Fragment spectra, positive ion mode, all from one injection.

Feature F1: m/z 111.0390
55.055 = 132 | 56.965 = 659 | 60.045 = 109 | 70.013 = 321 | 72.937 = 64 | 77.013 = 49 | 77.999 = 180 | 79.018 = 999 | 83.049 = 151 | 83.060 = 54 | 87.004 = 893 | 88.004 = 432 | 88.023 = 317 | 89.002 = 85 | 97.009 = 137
Fragments with one fitting formula: 60.045 C2H6NO+. RT = 2.8 min

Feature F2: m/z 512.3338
60.081 = 62 "C3H10N+" | 86.096 = 122 "C5H12N+" | 104.107 = 999 "C5H14NO+" | 125.000 = 57 "C2H6O4P+" | 184.073 = 156 "C5H15NO4P+"
Tentatively the lipid LPC 16:0;O (C24H50NO8P, [M+H]+). RT = 3.7 min

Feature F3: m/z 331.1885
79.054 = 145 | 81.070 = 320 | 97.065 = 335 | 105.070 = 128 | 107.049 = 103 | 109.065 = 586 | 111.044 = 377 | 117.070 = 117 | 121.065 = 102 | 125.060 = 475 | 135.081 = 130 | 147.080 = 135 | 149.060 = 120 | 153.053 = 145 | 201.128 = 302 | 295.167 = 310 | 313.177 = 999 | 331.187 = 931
Precursor loses 2 H2O to 295.167. Fragments with one fitting formula: 135.081 C9H11O+, 117.070 C9H9+, 105.070 C8H9+, 81.070 C6H9+, 79.054 C6H7+. RT = 3.2 min

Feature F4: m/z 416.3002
69.034 = 53 "C4H5O+" | 73.029 = 548 "C3H5O2+" | 81.070 = 83 "C6H9+" | 85.028 = 99 "C4H5O2+" | 89.060 = 999 | 91.054 = 60 "C7H7+" | 93.070 = 118 "C7H9+" | 95.085 = 116 "C7H11+" | 101.060 = 56 "C5H9O2+" | 111.044 = 77 "C6H7O2+" | 121.101 = 61 "C9H13+" | 130.012 = 59 | 133.086 = 430 | 135.081 = 65 "C9H11O+" | 135.116 = 62 "C10H15+" | 137.060 = 94 "C8H9O2+" | 177.165 = 57 "C13H21+" | 416.300 = 333 "precursor"
Best ion formula, uncertain: C22H42NO6+. A better scan would help confirm this. RT = 2.8 min

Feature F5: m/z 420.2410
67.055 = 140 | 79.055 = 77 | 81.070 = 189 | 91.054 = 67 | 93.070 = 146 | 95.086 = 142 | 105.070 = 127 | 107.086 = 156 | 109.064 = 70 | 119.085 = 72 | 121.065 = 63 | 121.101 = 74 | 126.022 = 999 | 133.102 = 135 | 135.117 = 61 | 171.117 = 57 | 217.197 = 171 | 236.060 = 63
Tentative formulas, best first: C20H38NO6S+ 0.30. Fragments with one fitting formula: 171.117 C13H15+, 135.117 C10H15+, 133.102 C10H13+, 121.101 C9H13+, 121.065 C8H9O+, 119.085 C9H11+, 107.086 C8H11+, 105.070 C8H9+, 95.086 C7H11+, 93.070 C7H9+, 91.054 C7H7+, 81.070 C6H9+, 79.055 C6H7+, 67.055 C5H7+. RT = 3.2 min

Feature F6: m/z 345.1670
81.070 = 47 "C6H9+" | 89.060 = 999 | 93.051 = 42 | 105.070 = 65 "C8H9+" | 114.107 = 41 | 133.086 = 507 | 177.113 = 73 | 262.026 = 47 | 327.200 = 48 | 328.205 = 51 | 345.166 = 458 "precursor"
Best ion formula, uncertain: C20H25O5+. A better scan would help confirm this. RT = 3.2 min

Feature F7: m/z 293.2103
55.055 = 209 "C4H7+" | 67.055 = 807 "C5H7+" | 69.070 = 337 "C5H9+" | 79.054 = 367 "C6H7+" | 81.070 = 507 "C6H9+" | 91.054 = 480 "C7H7+" | 93.070 = 741 "C7H9+" | 95.086 = 363 "C7H11+" | 101.060 = 258 "C5H9O2+" | 105.070 = 459 "C8H9+" | 107.085 = 226 "C8H11+" | 111.044 = 294 "C6H7O2+" | 117.070 = 618 "C9H9+" | 119.085 = 433 "C9H11+" | 131.086 = 999 "C10H11+" | 145.101 = 840 "C11H13+" | 159.117 = 570 "C12H15+" | 229.195 = 643 "C17H25+ (CH2O2 + H2O lost)"
Tentatively the lipid FA 18:4;O (C18H28O3, [M+H]+). RT = 4.5 min

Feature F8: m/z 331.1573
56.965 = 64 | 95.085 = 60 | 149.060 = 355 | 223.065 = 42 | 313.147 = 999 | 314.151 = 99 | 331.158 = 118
Precursor loses H2O to 313.147. Fragments with one fitting formula: 95.085 C7H11+. RT = 4.1 min

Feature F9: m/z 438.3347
59.061 = 55 | 105.070 = 139 "C8H9+" | 150.068 = 64 | 168.078 = 999 "C10H11NNa+" | 420.323 = 41 "C27H43NNaO+ (H2O lost)" | 438.334 = 320 "precursor"
Best ion formula, uncertain: C27H45NNaO2+. Another ion of the same compound would help confirm this. RT = 4.0 min

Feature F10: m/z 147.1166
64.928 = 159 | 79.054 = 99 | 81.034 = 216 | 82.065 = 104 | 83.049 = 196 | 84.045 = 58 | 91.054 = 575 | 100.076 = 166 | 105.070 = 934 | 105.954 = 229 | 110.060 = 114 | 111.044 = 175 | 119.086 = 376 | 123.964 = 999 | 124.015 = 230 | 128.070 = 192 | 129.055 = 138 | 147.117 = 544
Best ion formula, uncertain: C11H15+. Much of the strong signal is not assigned to this ion. RT = 4.2 min

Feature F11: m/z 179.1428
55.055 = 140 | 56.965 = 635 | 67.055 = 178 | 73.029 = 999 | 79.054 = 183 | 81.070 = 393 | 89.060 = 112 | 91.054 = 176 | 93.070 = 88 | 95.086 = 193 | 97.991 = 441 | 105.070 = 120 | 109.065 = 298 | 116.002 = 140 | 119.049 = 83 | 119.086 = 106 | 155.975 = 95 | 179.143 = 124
The ion is C12H19O+. Much of the strong signal is not assigned to this ion. RT = 2.8 min

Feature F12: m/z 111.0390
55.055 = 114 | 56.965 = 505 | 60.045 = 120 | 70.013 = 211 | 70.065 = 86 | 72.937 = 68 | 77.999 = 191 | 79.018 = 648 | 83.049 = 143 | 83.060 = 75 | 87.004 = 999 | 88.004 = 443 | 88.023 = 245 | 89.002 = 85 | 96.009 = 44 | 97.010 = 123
Fragments with one fitting formula: 60.045 C2H6NO+. RT = 3.3 min

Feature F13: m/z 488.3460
73.029 = 146 "C3H5O2+" | 89.060 = 34 | 104.107 = 24 "C5H14NO+" | 133.085 = 23 | 176.992 = 191 "C3H7NaO5P+" | 305.859 = 21 | 327.866 = 23 | 339.286 = 29 | 365.065 = 23 | 367.807 = 20 | 381.702 = 25 | 401.244 = 431 "C19H39NaO5P+ (C5H13N lost)" | 402.246 = 38 | 411.265 = 100 | 429.274 = 496 "C21H43NaO5P+ (C3H9N lost)" | 430.278 = 31 | 461.231 = 20 | 488.348 = 999 "precursor"
Best ion formula, uncertain: C24H52NNaO5P+. RT = 4.4 min.
Possible structures for C24H52NO5P [M+Na]+ (probability): CCCCCCCCCCCCCCCCOCC(O)COP(=O)([O-])CC[N+](C)(C)C (in silico): 6% | CCCCCCCCCCCCCCCCOCCCOP(=O)([O-])OCC[N+](C)(C)C: 4% | none of these: 90%

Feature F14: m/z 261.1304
54.934 = 20 | 81.070 = 38 "C6H9+" | 84.960 = 34 | 90.977 = 195 | 95.049 = 29 "C6H7O+" | 95.086 = 34 "C7H11+" | 105.070 = 213 "C8H9+" | 173.920 = 20 | 261.130 = 999 "precursor"
Likely pentaethylene glycol, OCCOCCOCCOCCOCCO (C10H22O6, [M+Na]+). Another ion of the same compound would help confirm this. RT = 2.8 min

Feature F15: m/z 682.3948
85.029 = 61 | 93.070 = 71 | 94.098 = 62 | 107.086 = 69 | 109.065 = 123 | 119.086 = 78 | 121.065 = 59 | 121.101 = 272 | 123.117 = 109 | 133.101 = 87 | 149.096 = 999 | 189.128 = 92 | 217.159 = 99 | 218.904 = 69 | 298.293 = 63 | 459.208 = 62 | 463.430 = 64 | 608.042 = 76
Tentative formulas, best first: C39H56NO9+ 0.23. Fragments with one fitting formula: 149.096 C10H13O+, 133.101 C10H13+, 123.117 C9H15+, 121.101 C9H13+, 119.086 C9H11+, 109.065 C7H9O+, 107.086 C8H11+, 93.070 C7H9+, 85.029 C4H5O2+. RT = 4.0 min

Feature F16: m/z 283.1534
73.029 = 88 "C3H5O2+" | 83.086 = 95 "C6H11+" | 85.029 = 108 "C4H5O2+" | 87.044 = 64 "C4H7O2+" | 89.060 = 999 "C4H9O2+" | 107.086 = 295 "C8H11+" | 125.096 = 559 "C8H13O+" | 133.086 = 370 "C6H13O3+" | 139.075 = 68 "C8H11O2+" | 139.112 = 62 "C9H15O+" | 141.055 = 111 "C7H9O3+" | 145.101 = 74 "C11H13+" | 149.060 = 159 "C9H9O2+" | 177.112 = 66 "C8H17O4+" | 181.122 = 196 "C11H17O2+" | 205.122 = 116 "C13H17O2+ (C2H6O3 lost)" | 223.133 = 276 "C13H19O3+ (C2H4O2 lost)" | 239.149 = 59
Best ion formula, uncertain: C15H23O5+. RT = 3.2 min

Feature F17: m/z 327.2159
73.029 = 105 "C3H5O2+" | 81.070 = 53 "C6H9+" | 87.044 = 68 "C4H7O2+" | 89.060 = 999 | 133.086 = 339 | 137.060 = 297 "C8H9O2+" | 177.112 = 71 | 231.174 = 57 "C16H23O+ (C2H8O4 lost)" | 277.179 = 283 "C17H25O3+ (CH6O2 lost)" | 283.175 = 51 | 295.190 = 51 "C17H27O4+ (CH4O lost)"
Ion C18H31O5+, likely [M+H]+ of C18H30O5; structure open. RT = 4.1 min

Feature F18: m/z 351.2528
67.055 = 338 "C5H7+" | 81.070 = 484 "C6H9+" | 91.054 = 336 "C7H7+" | 93.070 = 408 "C7H9+" | 95.086 = 475 "C7H11+" | 105.070 = 550 "C8H9+" | 119.086 = 633 "C9H11+" | 121.101 = 562 "C9H13+" | 133.101 = 521 "C10H13+" | 135.117 = 379 "C10H15+" | 147.117 = 525 "C11H15+" | 159.117 = 381 "C12H15+" | 161.133 = 999 "C12H17+" | 175.148 = 580 "C13H19+" | 185.132 = 314 "C14H17+" | 241.195 = 553 "C18H25+" | 259.205 = 751 "C18H27O+ (C3H8O3 lost)" | 351.252 = 373 "precursor"
Probably MG 18:4, C21H34O4, as [M+H]+. RT = 3.7 min

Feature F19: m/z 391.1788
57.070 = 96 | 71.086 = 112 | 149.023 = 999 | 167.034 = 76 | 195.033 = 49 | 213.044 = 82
Fragments with one fitting formula: 71.086 C5H11+, 57.070 C4H9+. RT = 3.2 min

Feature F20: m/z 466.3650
150.068 = 171 | 168.078 = 999 "C5H15NO3P+" | 448.355 = 51 "C24H51NO4P+ (H2O lost)" | 466.365 = 248 "precursor"
Best ion formula, uncertain: C24H53NO5P+. RT = 4.4 min

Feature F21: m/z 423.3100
59.061 = 217 | 69.070 = 999 "C5H9+" | 81.070 = 61 "C6H9+" | 91.055 = 48 "C7H7+" | 95.086 = 54 "C7H11+" | 101.071 = 435 | 101.096 = 599 "C6H13O+" | 107.086 = 74 "C8H11+" | 121.101 = 71 "C9H13+" | 131.086 = 72 "C10H11+" | 133.101 = 48 "C10H13+" | 173.133 = 252 "C13H17+" | 305.209 = 54 "C19H29O3+" | 341.183 = 44 | 341.254 = 43 | 365.207 = 77 | 373.270 = 75 | 392.876 = 47
Best ion formula, uncertain: C25H43O5+. RT = 4.5 min.
Possible structures for C25H42O5 [M+H]+ (probability): 18-Deoxyherboxidiene, CCC(OC)C(C)C1OC1(C)CC(C)C=CC=C(C)C1OC(CC(=O)O)CCC1C: 15% | COC1=C(OC)C(O)C(CC=C(C)CCC=C(C)CCCC(C)(C)OC)C(C)C1=O: 7% | none of these: 78%

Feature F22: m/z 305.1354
57.034 = 30 "C3H5O+" | 67.055 = 31 "C5H7+" | 84.960 = 43 | 95.049 = 39 "C6H7O+" | 105.070 = 274 "C8H9+" | 106.074 = 31 | 107.049 = 39 "C7H7O+" | 109.065 = 38 "C7H9O+" | 113.059 = 126 "C6H9O2+" | 117.070 = 30 "C9H9+" | 119.085 = 36 "C9H11+" | 129.070 = 36 "C10H9+" | 131.086 = 39 "C10H11+" | 133.065 = 43 "C9H9O+" | 135.080 = 39 "C9H11O+" | 161.096 = 123 "C11H13O+" | 233.118 = 32 "C14H17O3+ (CH5NaO2 lost)" | 305.135 = 999 "precursor"
Best ion formula, uncertain: C15H22NaO5+. RT = 2.6 min

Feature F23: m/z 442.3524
59.061 = 159 | 69.070 = 193 "C5H9+" | 73.029 = 333 "C3H5O2+" | 81.070 = 59 "C6H9+" | 85.065 = 57 "C5H9O+" | 89.060 = 271 | 93.070 = 48 "C7H9+" | 95.086 = 50 "C7H11+" | 101.071 = 69 | 107.086 = 83 "C8H11+" | 133.086 = 80 | 135.117 = 210 "C10H15+" | 165.128 = 158 "C11H17O+" | 171.138 = 59 "C10H19O2+" | 347.258 = 999 "C22H35O3+ (C3H13NO2 lost)" | 348.260 = 65 | 365.270 = 184 "C22H37O4+ (C3H11NO lost)" | 379.285 = 176 "C23H39O4+ (C2H9NO lost)"
Ion C25H48NO5+, likely [M+NH4]+ of C25H44O5; structure open. RT = 4.5 min

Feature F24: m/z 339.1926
62.982 = 119 | 67.055 = 94 "C5H7+" | 71.086 = 55 "C5H11+" | 79.054 = 122 "C6H7+" | 81.070 = 96 "C6H9+" | 91.054 = 54 "C7H7+" | 93.070 = 136 "C7H9+" | 95.085 = 51 "C7H11+" | 99.080 = 45 "C6H11O+" | 105.070 = 41 "C8H9+" | 109.065 = 52 "C7H9O+" | 117.070 = 54 "C9H9+" | 119.086 = 55 "C9H11+" | 131.085 = 55 "C10H11+" | 135.080 = 50 "C9H11O+" | 177.127 = 416 "C12H17O+" | 178.130 = 99 | 339.193 = 999 "precursor"
Best ion formula, uncertain: C20H28NaO3+. RT = 4.3 min

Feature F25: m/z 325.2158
73.029 = 174 "C3H5O2+" | 87.044 = 67 "C4H7O2+" | 89.060 = 999 | 133.086 = 449 | 177.112 = 72 | 283.175 = 79
Best ion formula, uncertain: C22H29O2+. Another ion of the same compound would help confirm this. RT = 3.4 min

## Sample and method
Source given for the study: environmental samples
Instrument: Q Exactive
Preparation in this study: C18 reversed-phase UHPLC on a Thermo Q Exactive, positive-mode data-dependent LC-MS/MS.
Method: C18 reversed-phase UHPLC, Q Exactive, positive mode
Study: EMP 500 Metabolomics
Accession: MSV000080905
